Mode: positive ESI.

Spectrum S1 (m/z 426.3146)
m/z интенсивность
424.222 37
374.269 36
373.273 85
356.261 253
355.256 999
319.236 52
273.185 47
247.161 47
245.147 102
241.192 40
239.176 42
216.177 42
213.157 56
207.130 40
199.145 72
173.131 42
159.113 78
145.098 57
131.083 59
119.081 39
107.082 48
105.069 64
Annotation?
Best ion formula, uncertain: C24H42NO5+. What was isolated is the M+2 isotope of that ion. RT = 314 s

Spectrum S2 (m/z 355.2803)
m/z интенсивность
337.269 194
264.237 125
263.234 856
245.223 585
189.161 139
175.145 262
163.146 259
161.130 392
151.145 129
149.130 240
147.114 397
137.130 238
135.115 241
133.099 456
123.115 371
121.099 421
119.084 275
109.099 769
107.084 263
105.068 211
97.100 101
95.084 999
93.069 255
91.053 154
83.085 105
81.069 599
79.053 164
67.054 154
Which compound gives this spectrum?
Mass differences fit H2O to 337.269. Low-mass fragments fit 97.100 C7H13+, 83.085 C6H11+, 81.069 C6H9+, 79.053 C6H7+, 67.054 C5H7+. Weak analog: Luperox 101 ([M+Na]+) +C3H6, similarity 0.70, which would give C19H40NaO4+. RT = 459 s

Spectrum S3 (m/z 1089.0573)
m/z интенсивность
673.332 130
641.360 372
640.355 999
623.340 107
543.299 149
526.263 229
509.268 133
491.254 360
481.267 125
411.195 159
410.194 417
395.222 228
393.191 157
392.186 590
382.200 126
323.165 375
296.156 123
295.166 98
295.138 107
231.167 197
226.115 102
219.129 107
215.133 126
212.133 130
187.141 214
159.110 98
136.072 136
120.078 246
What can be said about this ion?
Not annotated. RT = 305 s

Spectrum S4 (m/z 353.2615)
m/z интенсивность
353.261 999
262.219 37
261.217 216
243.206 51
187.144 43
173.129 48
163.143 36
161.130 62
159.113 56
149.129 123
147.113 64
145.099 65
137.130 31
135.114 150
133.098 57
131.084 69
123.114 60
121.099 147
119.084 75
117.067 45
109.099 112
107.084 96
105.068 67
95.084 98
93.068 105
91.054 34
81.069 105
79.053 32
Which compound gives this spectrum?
Low-mass fragments fit 91.054 C7H7+, 81.069 C6H9+. Often a marker: 91.054 (benzyl or tropylium); isomers are possible. RT = 428 s

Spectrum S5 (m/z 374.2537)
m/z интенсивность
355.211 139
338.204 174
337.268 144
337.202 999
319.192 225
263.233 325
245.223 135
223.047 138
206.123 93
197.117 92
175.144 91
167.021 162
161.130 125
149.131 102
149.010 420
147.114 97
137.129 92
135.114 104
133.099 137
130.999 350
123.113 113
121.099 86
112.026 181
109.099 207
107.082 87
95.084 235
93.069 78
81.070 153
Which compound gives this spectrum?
Low-mass fragments fit 81.070 C6H9+. RT = 454 s

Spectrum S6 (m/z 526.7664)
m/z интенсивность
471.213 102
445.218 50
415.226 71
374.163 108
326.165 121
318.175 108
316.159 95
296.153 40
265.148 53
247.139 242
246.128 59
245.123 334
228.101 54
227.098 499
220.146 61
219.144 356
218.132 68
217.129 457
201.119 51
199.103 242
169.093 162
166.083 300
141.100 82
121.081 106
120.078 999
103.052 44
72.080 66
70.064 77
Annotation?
Low-mass fragments fit 72.080 C4H10N+, 70.064 C4H8N+. RT = 268 s

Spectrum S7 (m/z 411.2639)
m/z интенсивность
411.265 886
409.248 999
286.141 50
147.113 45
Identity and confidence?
Best ion formula, uncertain: C25H35N2O3+. RT = 325 s

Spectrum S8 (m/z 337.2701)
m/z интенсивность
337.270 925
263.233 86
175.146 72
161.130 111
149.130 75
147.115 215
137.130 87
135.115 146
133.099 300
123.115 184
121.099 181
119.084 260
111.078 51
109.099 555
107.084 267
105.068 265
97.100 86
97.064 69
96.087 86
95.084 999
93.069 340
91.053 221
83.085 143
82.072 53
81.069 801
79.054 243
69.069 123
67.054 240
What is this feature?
A weak lead: MG 18:2, C21H38O4, [M+H-H2O]+. RT = 453 s.
Annotated peaks: m/z 67.054 C5H7+ | m/z 69.069 C5H9+ | m/z 79.054 C6H7+ | m/z 81.069 C6H9+ | m/z 83.085 C6H11+ | m/z 91.053 C7H7+ | m/z 93.069 C7H9+ | m/z 95.084 C7H11+ | m/z 97.064 C6H9O+ | m/z 97.100 C7H13+ | m/z 105.068 C8H9+ | m/z 107.084 C8H11+ | m/z 109.099 C8H13+ | m/z 111.078 C7H11O+ | m/z 119.084 C9H11+ | m/z 121.099 C9H13+ | m/z 123.115 C9H15+ | m/z 133.099 C10H13+ | m/z 135.115 C10H15+ | m/z 175.146 C13H19+ | m/z 337.270 precursor

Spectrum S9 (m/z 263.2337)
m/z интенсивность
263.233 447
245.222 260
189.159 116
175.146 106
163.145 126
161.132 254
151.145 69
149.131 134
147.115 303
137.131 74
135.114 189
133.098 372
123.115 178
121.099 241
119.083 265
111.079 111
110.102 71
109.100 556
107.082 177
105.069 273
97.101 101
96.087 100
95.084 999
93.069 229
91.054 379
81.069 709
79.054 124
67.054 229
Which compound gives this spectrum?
Mass differences fit H2O to 245.222. Low-mass fragments fit 149.131 C11H17+, 97.101 C7H13+. RT = 454 s

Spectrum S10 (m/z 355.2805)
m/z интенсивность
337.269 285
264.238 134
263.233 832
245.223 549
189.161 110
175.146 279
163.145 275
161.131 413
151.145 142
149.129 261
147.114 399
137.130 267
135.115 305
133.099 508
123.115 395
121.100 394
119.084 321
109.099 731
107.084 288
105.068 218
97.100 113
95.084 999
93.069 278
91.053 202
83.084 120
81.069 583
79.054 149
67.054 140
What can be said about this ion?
Ion C21H39O4+, likely [M+H]+ of C21H38O4; structure open. RT = 453 s.
Annotated peaks: m/z 67.054 C5H7+ | m/z 79.054 C6H7+ | m/z 81.069 C6H9+ | m/z 83.084 C6H11+ | m/z 91.053 C7H7+ | m/z 93.069 C7H9+ | m/z 95.084 C7H11+ | m/z 97.100 C7H13+ | m/z 105.068 C8H9+ | m/z 107.084 C8H11+ | m/z 109.099 C8H13+ | m/z 119.084 C9H11+ | m/z 121.100 C9H13+ | m/z 123.115 C9H15+ | m/z 137.130 C10H17+ | m/z 161.131 C12H17+ | m/z 245.223 C18H29+

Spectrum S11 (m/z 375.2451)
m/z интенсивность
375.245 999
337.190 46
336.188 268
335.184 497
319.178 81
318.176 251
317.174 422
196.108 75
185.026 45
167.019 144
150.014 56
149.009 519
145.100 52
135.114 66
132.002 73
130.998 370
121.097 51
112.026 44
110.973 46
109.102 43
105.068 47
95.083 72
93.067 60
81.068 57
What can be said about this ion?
Low-mass fragments fit 145.100 C11H13+, 109.102 C8H13+. RT = 429 s

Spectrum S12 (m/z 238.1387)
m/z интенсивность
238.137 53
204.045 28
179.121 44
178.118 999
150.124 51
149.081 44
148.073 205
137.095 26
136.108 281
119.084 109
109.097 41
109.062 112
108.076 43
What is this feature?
Ranked ion formulas (unconfirmed): C8H20N3O5+ (72% of fragment height). RT = 301 s

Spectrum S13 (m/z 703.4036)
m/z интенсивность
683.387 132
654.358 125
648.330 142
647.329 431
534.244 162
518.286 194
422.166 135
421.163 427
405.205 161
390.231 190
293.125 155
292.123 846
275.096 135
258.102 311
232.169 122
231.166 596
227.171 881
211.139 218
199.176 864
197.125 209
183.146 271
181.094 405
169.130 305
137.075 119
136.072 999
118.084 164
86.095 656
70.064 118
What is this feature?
Low-mass fragments fit 118.084 C5H12NO2+, 86.095 C5H12N+, 70.064 C4H8N+. Often a marker: 86.095 (leucine or isoleucine immonium); isomers are possible. RT = 280 s

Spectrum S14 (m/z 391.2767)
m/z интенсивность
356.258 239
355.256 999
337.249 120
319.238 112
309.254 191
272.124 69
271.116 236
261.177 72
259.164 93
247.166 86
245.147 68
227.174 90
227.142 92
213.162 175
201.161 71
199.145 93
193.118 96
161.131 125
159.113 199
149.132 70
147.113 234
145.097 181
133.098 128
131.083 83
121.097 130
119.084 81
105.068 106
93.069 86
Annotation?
Low-mass fragments fit 161.131 C12H17+, 149.132 C11H17+, 93.069 C7H9+. RT = 274 s

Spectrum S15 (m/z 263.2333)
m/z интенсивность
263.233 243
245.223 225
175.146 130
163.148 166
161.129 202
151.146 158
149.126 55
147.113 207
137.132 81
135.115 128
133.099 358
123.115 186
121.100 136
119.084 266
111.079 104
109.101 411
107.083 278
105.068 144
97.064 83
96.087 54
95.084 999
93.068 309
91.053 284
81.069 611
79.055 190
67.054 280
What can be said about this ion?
Ranked ion formulas (unconfirmed): C13H31N2O3+ (72% of fragment height). RT = 455 s

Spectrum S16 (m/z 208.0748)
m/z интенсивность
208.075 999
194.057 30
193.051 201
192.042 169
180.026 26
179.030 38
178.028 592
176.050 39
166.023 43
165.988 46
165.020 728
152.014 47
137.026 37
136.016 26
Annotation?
Ranked ion formulas (unconfirmed): C14H10NO+ (67% of fragment height). The first would be C14H9NO as [M+H]+. RT = 309 s

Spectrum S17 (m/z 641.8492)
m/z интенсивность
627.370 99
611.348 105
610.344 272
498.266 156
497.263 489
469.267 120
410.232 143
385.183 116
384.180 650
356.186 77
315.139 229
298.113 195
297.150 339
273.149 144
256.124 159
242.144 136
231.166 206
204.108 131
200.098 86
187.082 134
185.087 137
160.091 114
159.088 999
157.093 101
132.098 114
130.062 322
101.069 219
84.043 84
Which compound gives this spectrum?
Unknown. RT = 257 s

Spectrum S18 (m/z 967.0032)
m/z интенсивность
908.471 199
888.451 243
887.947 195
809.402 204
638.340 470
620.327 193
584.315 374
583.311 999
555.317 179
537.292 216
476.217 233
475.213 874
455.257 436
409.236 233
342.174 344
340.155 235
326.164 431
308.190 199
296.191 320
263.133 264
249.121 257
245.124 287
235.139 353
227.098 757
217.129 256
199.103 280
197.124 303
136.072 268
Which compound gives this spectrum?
Unknown. RT = 284 s

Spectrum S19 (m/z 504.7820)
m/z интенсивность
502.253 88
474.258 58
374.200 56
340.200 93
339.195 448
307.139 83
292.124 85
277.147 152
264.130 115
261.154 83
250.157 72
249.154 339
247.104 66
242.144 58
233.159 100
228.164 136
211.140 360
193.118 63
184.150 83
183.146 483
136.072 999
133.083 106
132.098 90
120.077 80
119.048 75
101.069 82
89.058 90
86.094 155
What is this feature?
Low-mass fragments fit 89.058 C4H9O2+. RT = 257 s

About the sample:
Organism: Mus musculus
Acquired on: impact
Preparation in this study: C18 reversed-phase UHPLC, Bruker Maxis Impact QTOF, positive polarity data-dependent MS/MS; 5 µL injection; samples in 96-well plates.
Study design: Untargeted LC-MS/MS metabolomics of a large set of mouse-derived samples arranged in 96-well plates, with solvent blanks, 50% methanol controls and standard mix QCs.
Method: C18 RP-UHPLC, Bruker Maxis Impact, positive mode LC-MS/MS
MassIVE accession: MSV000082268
